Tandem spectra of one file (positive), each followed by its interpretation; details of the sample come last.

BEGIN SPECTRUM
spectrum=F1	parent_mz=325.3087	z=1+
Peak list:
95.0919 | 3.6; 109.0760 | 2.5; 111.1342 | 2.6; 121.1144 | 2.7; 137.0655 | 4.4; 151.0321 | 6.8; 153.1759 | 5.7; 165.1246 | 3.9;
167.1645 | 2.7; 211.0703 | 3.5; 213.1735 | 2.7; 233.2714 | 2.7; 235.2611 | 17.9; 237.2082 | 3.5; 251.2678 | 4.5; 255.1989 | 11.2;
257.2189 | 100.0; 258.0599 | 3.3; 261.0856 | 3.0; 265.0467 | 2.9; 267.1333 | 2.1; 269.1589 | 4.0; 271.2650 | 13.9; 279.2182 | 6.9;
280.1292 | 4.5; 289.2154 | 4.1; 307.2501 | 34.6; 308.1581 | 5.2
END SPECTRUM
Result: Tentative composition C21H41O2+. A better scan would help confirm this. Much of the strong signal is not assigned to this ion. RT = 2007 s

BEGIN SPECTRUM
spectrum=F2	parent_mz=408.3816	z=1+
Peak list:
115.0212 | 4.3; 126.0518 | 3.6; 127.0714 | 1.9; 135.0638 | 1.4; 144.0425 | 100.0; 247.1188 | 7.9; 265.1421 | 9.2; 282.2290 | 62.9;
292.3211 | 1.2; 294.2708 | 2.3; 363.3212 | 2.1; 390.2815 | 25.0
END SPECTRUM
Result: The ion is C26H50NO2+. A better scan would help confirm this. Much of the strong signal is not assigned to this ion. RT = 2012 s

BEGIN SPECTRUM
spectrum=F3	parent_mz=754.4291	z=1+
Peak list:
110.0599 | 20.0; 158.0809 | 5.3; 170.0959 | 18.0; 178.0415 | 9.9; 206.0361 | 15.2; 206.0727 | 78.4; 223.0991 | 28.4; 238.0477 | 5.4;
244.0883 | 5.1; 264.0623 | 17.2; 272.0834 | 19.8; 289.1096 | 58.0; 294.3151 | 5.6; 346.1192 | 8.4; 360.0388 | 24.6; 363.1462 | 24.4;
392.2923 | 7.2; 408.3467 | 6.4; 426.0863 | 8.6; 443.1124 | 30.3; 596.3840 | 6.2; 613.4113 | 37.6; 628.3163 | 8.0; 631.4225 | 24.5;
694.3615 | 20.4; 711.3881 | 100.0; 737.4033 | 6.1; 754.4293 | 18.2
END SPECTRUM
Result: Losses from the precursor: C2H8NO4P to 613.4113. Low-mass fragments fit 170.0959 C12H12N+, 158.0809 C7H12NO3+, 110.0599 C6H8NO+. RT = 2021 s

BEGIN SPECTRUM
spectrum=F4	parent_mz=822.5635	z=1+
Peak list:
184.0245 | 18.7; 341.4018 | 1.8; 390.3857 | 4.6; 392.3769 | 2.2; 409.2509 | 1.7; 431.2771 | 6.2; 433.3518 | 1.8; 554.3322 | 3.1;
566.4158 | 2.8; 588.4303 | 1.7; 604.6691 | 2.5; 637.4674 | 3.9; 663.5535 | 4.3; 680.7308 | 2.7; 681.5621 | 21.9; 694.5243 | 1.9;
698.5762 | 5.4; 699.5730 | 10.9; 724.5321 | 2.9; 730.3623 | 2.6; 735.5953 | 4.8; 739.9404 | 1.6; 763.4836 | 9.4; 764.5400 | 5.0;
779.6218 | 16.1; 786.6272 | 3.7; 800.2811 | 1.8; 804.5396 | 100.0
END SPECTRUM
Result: Tentative composition C46H81NO9P+. A better scan would help confirm this. Much of the strong signal is not assigned to this ion. RT = 2029 s

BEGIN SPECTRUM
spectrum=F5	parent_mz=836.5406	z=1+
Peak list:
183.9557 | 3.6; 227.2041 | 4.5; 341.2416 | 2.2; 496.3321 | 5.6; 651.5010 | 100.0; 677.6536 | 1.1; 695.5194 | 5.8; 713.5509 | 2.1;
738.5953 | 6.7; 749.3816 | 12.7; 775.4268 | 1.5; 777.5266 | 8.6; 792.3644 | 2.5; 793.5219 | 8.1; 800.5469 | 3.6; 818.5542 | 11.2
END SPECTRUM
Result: Likely formula C46H78NO10P ([M+H]+, ion C46H79NO10P+). Class: Glycerophospholipids. A better scan would help confirm this. (p = 0.91). RT = 2031 s

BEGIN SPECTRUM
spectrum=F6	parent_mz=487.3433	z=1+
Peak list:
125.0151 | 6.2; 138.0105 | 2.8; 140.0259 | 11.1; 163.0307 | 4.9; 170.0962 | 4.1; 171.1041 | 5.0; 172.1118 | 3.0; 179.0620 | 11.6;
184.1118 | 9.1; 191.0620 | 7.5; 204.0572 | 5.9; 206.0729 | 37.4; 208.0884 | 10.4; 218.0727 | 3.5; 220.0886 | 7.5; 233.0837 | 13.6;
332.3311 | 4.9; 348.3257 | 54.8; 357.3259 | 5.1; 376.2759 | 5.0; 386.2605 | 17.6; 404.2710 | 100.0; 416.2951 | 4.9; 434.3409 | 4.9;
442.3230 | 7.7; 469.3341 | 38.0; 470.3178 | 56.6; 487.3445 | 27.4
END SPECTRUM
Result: Tentative formulas, best first: C30H48ClN2O+, score 0.49. Losses from the precursor: NH3 to 470.3178, H2O to 469.3341. RT = 2031 s

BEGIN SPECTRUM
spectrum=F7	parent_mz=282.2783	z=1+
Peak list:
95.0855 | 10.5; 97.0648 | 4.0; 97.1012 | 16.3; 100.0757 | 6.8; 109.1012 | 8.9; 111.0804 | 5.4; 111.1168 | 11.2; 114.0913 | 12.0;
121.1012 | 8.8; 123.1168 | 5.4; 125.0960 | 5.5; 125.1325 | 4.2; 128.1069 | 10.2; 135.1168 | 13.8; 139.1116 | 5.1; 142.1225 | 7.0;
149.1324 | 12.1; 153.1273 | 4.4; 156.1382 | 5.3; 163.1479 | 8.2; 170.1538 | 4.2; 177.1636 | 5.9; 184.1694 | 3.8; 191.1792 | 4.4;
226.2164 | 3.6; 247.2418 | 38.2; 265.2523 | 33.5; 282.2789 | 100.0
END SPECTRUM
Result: A weak lead: FA 18:1 amide, C18H35NO, [M+H]+. (p = 0.50). RT = 2034 s.
Peak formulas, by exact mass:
- 95.0855 C7H11+
- 97.0648 C6H9O+
- 97.1012 C7H13+
- 100.0757 C5H10NO+
- 109.1012 C8H13+
- 111.0804 C7H11O+
- 111.1168 C8H15+
- 114.0913 C6H12NO+
- 121.1012 C9H13+
- 123.1168 C9H15+
- 125.0960 C8H13O+
- 125.1325 C9H17+
- 128.1069 C7H14NO+
- 135.1168 C10H15+
- 139.1116 C9H15O+
- 142.1225 C8H16NO+
- 149.1324 C11H17+
- 153.1273 C10H17O+
- 156.1382 C9H18NO+
- 170.1538 C10H20NO+
- 184.1694 C11H22NO+ (C7H14 lost)
- 226.2164 C14H28NO+ (C4H8 lost)
- 247.2418 C18H31+ (H2O + NH3 lost)
- 265.2523 C18H33O+ (NH3 lost)
- 282.2789 precursor

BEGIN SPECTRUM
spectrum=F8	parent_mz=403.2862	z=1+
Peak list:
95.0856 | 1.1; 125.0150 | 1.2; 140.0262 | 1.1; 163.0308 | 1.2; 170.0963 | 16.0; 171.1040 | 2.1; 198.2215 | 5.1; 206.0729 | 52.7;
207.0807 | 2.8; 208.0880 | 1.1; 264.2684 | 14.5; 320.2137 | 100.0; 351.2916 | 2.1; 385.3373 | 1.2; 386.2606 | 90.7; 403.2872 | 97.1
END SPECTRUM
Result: Tentative formulas, best first: C25H40ClN2+, score 0.53. The first would be C25H39ClN2 as [M+H]+. If C25H40ClN2+: main product ions: 386.2606 C25H37ClN+, 320.2137 C20H31ClN+, 264.2684 C18H34N+, 206.0729 C12H13ClN+, 198.2215 C13H28N+, 170.0963 C12H12N+. Losses from the precursor: NH3 to 386.2606. RT = 2036 s

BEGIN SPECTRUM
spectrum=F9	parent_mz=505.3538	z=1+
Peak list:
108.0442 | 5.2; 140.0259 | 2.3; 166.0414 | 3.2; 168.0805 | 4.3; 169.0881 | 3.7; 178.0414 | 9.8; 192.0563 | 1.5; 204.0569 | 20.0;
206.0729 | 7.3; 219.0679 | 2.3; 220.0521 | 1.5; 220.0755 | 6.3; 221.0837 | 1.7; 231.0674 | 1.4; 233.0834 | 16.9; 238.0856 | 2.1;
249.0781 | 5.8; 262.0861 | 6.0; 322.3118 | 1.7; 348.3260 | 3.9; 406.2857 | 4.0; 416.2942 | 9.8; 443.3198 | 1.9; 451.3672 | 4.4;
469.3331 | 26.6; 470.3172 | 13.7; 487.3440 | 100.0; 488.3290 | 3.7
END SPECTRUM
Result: Tentative formulas, best first: C30H50ClN2O2+, score 0.21. Losses from the precursor: H2O to 487.3440, H2O + NH3 to 470.3172, 2 H2O to 469.3331. Low-mass fragments fit 108.0442 C6H6NO+. RT = 2046 s

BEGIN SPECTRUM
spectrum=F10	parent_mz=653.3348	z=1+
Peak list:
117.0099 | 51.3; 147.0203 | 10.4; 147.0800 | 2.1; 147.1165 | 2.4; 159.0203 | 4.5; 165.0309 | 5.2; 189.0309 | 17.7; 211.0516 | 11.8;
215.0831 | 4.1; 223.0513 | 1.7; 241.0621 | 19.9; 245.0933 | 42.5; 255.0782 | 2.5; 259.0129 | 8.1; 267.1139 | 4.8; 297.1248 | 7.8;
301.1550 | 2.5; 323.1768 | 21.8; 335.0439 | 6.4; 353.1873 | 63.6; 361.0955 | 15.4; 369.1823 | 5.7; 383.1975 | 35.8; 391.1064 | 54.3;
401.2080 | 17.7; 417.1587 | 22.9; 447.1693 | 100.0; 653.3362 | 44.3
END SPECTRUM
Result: Tentative composition C34H55O8P2+. (p = 0.57). RT = 2051 s.
Peak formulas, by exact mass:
- 147.0203 C5H8O3P+
- 159.0203 C6H8O3P+
- 165.0309 C5H10O4P+
- 189.0309 C7H10O4P+
- 211.0516 C10H12O3P+
- 215.0831 C10H16O3P+
- 241.0621 C11H14O4P+
- 245.0933 C11H18O4P+
- 259.0129 C6H13O7P2+
- 267.1139 C14H20O3P+
- 297.1248 C15H22O4P+
- 323.1768 C18H28O3P+
- 335.0439 C12H17O7P2+
- 353.1873 C19H30O4P+
- 361.0955 C15H23O6P2+
- 369.1823 C19H30O5P+
- 383.1975 C20H32O5P+
- 391.1064 C16H25O7P2+
- 417.1587 C19H31O6P2+
- 447.1693 C20H33O7P2+
- 653.3362 precursor

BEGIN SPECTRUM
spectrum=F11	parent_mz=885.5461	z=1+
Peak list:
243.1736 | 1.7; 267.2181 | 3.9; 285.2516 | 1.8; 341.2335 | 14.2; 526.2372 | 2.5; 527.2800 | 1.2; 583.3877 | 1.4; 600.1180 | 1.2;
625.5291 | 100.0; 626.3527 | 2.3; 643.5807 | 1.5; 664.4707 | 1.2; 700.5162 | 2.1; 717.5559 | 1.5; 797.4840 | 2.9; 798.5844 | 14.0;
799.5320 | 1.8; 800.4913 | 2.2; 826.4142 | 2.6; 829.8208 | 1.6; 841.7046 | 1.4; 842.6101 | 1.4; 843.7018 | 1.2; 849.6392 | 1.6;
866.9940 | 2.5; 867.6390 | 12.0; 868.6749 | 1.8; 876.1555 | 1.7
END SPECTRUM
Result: A weak lead: PI 38:5, C47H81O13P, [M+H]+. A better scan would help confirm this. (p = 0.69). RT = 2055 s.
Peak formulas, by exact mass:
- 341.2335 C19H33O5+
- 625.5291 C38H74O4P+

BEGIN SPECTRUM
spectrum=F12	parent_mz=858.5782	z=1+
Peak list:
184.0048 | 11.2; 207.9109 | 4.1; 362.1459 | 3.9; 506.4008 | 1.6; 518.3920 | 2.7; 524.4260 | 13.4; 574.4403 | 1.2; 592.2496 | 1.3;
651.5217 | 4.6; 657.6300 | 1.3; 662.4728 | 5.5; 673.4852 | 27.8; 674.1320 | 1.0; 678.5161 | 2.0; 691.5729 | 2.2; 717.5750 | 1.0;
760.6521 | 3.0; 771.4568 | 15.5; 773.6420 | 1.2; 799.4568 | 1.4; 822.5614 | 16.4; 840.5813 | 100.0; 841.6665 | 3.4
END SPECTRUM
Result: Tentative composition C46H85NO11P+. A better scan would help confirm this. RT = 2056 s

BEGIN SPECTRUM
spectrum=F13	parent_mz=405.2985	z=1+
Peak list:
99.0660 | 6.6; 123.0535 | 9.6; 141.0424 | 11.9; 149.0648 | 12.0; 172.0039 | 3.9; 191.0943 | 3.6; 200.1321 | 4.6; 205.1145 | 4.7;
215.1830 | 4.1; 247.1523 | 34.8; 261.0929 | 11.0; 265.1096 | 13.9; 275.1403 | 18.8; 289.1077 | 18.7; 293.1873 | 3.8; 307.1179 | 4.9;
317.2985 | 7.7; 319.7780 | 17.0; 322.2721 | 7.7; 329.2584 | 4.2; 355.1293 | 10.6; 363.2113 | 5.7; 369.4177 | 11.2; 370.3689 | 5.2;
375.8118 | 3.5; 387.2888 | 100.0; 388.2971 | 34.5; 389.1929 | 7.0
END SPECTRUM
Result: The ion is C25H41O4+. RT = 2064 s

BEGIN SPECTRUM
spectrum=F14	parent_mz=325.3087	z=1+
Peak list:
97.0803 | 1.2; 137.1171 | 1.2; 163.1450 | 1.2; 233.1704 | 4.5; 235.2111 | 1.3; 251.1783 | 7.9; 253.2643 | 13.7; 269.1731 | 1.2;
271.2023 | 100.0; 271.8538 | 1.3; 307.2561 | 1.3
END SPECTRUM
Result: The ion is C21H41O2+. A better scan would help confirm this. Much of the strong signal is not assigned to this ion. RT = 2087 s

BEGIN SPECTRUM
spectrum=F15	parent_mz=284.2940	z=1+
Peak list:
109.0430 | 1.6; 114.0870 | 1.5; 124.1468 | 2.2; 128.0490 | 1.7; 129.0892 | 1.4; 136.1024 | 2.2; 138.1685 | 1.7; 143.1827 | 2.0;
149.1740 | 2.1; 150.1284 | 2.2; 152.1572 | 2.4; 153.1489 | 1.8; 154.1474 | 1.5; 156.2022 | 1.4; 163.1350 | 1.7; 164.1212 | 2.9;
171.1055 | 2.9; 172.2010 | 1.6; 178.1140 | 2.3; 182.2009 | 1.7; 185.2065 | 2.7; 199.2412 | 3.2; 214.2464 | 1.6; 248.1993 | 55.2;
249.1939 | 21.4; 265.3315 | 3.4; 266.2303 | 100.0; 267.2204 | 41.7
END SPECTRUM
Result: Tentative composition C18H38NO+. A better scan would help confirm this. Much of the strong signal is not assigned to this ion. RT = 2092 s

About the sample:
Species: Mus musculus
MS platform: LTQ Orbitrap Velos
Study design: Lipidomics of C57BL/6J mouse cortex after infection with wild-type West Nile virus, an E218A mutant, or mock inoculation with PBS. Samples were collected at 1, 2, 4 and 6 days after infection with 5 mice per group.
Extract: MPLEx chloroform/methanol, lipid phase
Treatment: mock (PBS)
Material: brain cortex
Time: 1 days
Method: LC-MS/MS lipidomics, positive mode, C18 150 mm
Strain: C57BL/6J
Project: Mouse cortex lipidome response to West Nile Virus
Keywords: omics, lipidomics, WNV
